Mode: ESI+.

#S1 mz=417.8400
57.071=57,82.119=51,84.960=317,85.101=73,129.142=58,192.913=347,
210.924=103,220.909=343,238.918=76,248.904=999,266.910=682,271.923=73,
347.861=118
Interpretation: Reads as inorganic or metal-containing ion. RT 51 s.

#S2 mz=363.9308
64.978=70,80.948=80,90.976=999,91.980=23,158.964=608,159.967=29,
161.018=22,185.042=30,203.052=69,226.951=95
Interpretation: Reads as inorganic or metal-containing ion. RT 19 s.

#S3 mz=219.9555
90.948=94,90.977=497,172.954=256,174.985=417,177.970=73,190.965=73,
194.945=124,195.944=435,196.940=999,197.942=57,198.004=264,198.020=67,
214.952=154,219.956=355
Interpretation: Reads as inorganic or metal-containing ion. RT 540 s.

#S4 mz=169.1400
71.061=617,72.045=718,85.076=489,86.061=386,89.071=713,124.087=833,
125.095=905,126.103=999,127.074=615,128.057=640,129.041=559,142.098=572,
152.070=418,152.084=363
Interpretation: No annotation. RT 6 s.

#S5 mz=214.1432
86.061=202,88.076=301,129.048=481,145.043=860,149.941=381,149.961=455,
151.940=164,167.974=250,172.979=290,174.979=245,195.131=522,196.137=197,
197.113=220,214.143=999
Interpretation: Tentative composition C11H20NO3+. RT 167 s.

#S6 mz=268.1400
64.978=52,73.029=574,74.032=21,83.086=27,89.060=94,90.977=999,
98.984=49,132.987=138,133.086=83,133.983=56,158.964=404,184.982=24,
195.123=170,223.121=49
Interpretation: No confident match or formula. RT 12 s.

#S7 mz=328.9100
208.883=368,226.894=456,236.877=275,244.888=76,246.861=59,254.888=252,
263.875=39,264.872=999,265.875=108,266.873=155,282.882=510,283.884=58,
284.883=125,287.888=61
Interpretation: Reads as inorganic or metal-containing ion. RT 44 s.

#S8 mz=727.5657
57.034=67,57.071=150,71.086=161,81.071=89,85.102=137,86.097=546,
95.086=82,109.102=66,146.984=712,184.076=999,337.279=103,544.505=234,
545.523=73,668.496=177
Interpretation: Losses from the precursor: C3H9N to 668.496. RT 327 s.

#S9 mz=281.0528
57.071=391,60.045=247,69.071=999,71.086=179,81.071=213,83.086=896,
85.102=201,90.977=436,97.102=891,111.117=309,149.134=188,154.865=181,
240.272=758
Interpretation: Unknown. RT 377 s.

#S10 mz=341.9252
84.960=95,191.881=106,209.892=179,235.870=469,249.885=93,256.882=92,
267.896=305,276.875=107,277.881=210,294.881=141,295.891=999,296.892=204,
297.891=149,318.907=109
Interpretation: Reads as inorganic or metal-containing ion. RT 47 s.

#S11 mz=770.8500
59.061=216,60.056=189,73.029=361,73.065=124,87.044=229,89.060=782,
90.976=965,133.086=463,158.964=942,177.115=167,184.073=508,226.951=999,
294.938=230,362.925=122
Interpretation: Unassigned. RT 19 s.

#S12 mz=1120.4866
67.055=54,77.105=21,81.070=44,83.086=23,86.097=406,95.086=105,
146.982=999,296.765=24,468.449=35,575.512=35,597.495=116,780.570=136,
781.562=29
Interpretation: Not annotated. RT 459 s.

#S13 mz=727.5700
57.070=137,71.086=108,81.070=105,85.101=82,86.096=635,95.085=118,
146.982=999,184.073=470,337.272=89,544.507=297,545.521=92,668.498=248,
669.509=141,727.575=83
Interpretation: The ion is C39H81N2NaO6P+. Likely class: Sphingolipids. RT 462 s.
Peak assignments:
  57.070 = C4H9+
  71.086 = C5H11+
  81.070 = C6H9+
  85.101 = C6H13+
  86.096 = C5H12N+
  95.085 = C7H11+
  668.498 = C36H72NNaO6P+ (loss of C3H9N)
  727.575 = C39H81N2NaO6P+ (precursor)

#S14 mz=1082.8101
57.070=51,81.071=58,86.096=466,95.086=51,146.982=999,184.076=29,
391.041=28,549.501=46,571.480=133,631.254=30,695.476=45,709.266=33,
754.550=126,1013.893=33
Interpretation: Not annotated. RT 334 s.

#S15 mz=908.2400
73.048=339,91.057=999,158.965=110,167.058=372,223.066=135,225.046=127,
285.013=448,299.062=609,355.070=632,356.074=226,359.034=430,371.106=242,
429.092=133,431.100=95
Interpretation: Reads as siloxane background ion. RT 438 s.

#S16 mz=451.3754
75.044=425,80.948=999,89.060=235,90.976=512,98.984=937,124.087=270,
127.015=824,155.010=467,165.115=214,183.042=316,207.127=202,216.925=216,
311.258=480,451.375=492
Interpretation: Unknown. RT 42 s.

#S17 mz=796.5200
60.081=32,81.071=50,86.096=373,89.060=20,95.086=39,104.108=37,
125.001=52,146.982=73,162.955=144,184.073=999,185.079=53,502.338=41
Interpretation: No annotation. RT 462 s.

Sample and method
Acquired on: Q Exactive
Preparation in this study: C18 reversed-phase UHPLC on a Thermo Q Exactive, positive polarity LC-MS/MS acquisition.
Method: C18 RP-UHPLC, positive mode, Q Exactive
Run type: pooled QC
Data set: ONR HumanStudy
Tags: Sleep
